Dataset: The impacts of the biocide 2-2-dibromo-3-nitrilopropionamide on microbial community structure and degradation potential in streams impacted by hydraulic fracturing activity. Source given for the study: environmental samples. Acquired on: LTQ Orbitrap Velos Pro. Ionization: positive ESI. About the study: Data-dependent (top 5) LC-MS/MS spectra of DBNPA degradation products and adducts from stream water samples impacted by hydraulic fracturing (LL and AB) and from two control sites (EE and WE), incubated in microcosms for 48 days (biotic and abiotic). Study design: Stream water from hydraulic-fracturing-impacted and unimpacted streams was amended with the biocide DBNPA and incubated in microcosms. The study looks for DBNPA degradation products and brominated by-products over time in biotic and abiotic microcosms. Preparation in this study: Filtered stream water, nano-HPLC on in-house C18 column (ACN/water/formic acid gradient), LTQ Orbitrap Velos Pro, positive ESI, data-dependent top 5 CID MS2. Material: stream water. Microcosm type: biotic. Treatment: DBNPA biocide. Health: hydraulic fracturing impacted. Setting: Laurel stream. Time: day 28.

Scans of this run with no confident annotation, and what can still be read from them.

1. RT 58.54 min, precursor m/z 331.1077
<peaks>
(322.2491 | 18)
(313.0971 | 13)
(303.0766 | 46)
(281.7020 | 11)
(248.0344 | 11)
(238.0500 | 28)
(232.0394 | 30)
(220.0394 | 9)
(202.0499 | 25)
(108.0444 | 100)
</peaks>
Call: No confident formula. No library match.

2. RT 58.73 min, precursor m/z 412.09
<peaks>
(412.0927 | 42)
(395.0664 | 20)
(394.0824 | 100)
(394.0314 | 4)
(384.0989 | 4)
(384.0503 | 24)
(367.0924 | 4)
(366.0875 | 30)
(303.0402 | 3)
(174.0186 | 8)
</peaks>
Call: No confident formula. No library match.

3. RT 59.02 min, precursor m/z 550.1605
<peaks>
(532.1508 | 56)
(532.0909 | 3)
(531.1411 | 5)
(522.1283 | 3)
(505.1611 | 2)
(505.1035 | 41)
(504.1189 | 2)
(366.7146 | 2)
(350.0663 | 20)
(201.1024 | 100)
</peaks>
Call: No confident formula. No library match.

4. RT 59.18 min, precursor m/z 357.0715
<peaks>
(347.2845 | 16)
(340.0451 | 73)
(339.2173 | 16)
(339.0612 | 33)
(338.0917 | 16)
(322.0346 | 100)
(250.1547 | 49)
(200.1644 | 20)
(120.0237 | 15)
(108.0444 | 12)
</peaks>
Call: No confident formula. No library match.

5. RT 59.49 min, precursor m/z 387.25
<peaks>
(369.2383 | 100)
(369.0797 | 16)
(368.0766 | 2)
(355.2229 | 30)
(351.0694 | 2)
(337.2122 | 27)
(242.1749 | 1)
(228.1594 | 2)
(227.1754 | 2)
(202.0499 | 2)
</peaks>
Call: No confident formula. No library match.

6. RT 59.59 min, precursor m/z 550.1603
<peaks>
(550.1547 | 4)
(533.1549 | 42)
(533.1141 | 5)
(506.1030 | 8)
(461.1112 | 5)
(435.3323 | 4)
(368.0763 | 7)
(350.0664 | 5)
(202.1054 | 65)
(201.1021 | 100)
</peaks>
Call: No confident formula. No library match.

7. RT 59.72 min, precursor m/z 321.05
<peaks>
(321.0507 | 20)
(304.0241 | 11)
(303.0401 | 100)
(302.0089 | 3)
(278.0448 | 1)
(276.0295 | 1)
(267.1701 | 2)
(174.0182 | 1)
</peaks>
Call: No confident formula. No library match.

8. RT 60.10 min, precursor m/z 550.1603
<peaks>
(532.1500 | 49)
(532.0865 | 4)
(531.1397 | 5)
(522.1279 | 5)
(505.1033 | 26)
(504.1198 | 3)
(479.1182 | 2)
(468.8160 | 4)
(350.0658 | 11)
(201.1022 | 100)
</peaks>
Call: No confident formula. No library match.

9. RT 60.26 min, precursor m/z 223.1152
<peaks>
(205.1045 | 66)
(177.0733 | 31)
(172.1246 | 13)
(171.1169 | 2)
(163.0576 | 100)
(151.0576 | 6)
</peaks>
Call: No confident formula. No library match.

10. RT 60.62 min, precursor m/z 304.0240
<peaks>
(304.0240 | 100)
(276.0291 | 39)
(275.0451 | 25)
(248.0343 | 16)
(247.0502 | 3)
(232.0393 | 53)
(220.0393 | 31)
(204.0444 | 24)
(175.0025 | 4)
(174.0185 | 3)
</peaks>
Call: Likely metal adduct ion.

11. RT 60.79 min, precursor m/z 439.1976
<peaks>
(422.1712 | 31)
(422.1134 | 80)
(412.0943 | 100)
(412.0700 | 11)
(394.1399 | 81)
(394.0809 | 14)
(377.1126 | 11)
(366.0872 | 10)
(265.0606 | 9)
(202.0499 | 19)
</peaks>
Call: No confident formula. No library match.

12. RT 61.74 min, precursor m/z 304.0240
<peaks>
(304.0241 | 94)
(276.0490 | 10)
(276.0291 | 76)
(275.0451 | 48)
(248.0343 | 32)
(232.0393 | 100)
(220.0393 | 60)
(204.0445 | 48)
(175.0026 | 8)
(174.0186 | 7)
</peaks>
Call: Likely metal adduct ion.

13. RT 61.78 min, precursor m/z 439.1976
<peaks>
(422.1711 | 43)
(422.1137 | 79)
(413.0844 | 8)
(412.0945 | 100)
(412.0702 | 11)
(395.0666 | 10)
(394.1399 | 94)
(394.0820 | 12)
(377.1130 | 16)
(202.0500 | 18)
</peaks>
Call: No confident formula. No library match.

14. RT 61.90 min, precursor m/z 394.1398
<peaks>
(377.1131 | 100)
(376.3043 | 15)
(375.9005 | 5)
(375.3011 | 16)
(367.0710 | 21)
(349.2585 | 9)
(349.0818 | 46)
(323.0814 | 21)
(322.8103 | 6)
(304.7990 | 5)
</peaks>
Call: No confident formula. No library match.

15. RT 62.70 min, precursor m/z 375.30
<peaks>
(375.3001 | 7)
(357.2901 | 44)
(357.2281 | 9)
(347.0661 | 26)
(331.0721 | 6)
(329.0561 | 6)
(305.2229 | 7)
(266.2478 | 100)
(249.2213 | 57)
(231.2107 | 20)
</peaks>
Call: No confident formula. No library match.

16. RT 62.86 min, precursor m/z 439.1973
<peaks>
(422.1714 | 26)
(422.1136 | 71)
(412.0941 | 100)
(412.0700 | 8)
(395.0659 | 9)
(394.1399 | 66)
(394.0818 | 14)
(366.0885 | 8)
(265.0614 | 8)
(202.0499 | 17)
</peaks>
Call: No confident formula. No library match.

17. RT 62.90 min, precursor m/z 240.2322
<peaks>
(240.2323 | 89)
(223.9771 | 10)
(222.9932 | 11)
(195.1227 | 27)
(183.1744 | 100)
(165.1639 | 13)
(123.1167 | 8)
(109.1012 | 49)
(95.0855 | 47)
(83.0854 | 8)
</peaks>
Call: No confident formula. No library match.

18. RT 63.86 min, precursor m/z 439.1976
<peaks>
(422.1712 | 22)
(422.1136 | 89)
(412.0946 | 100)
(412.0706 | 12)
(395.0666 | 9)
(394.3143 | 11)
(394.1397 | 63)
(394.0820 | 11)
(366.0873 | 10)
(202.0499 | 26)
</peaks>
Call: No confident formula. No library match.

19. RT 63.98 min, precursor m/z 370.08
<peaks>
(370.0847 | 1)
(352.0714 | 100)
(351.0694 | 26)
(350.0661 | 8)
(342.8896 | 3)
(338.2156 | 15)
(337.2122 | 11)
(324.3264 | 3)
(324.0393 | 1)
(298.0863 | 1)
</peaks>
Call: No confident formula. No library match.

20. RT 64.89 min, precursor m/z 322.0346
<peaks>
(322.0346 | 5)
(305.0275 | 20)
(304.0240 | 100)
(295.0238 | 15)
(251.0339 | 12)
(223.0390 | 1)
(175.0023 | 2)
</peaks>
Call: No confident formula. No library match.

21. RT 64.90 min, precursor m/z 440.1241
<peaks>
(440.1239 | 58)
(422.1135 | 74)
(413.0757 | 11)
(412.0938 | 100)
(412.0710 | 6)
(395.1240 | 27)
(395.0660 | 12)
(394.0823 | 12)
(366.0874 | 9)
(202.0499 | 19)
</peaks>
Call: No confident formula. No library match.

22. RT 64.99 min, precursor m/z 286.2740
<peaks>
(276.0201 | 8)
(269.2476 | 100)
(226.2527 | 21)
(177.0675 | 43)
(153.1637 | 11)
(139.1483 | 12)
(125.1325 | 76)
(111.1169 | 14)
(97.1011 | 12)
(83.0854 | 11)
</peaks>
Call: No confident formula. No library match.

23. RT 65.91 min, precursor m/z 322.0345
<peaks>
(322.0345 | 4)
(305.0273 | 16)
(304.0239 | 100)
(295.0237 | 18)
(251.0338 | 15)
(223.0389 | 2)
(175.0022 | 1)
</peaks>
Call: No confident formula. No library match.

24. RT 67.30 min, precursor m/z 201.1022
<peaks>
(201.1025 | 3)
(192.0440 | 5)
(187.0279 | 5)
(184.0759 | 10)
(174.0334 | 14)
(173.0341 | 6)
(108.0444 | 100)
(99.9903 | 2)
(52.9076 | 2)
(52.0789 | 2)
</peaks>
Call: No confident formula. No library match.

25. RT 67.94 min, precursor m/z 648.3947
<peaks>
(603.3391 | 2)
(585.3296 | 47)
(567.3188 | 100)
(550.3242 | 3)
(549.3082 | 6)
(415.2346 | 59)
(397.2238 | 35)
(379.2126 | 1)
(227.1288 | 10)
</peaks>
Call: No confident formula. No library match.

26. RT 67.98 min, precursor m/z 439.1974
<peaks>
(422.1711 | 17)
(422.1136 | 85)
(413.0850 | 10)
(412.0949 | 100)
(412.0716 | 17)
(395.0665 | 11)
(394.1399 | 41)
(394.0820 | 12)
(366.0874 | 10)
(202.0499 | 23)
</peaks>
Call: No confident formula. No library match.

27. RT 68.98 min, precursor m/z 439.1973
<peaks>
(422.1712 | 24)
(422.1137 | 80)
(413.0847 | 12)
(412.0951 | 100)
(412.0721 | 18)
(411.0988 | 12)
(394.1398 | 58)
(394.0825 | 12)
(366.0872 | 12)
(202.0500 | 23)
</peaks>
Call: No confident formula. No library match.

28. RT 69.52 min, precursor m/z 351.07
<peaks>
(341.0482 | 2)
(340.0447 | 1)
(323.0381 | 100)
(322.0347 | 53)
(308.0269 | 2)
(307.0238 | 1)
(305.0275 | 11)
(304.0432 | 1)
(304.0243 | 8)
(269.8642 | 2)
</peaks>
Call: No confident formula. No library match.

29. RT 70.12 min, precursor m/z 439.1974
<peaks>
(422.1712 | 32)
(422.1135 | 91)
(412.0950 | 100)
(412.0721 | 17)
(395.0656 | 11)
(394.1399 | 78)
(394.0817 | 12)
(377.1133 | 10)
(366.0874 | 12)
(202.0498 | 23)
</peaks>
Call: No confident formula. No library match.

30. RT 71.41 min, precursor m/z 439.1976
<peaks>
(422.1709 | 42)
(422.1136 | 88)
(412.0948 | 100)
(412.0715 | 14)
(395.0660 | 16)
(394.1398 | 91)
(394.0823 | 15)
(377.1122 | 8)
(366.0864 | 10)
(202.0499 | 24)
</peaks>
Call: No confident formula. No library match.

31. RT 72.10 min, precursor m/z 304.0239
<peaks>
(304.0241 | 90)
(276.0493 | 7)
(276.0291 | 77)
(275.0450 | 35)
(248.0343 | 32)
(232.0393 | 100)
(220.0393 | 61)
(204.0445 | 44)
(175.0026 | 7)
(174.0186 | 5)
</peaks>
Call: Likely metal adduct ion.

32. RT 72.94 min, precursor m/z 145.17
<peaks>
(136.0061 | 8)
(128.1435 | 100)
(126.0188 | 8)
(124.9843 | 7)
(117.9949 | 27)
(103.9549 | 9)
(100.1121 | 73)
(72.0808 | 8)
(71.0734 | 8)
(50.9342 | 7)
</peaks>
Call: No confident formula. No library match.

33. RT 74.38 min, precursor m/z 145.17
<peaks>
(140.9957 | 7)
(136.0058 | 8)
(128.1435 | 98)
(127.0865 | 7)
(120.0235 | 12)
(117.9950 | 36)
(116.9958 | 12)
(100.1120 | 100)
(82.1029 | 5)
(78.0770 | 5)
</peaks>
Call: No confident formula. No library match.

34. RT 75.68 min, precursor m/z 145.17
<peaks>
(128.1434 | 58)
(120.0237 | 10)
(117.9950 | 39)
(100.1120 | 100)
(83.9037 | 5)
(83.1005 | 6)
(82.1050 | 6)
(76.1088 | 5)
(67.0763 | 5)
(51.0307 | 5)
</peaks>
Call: No confident formula. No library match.
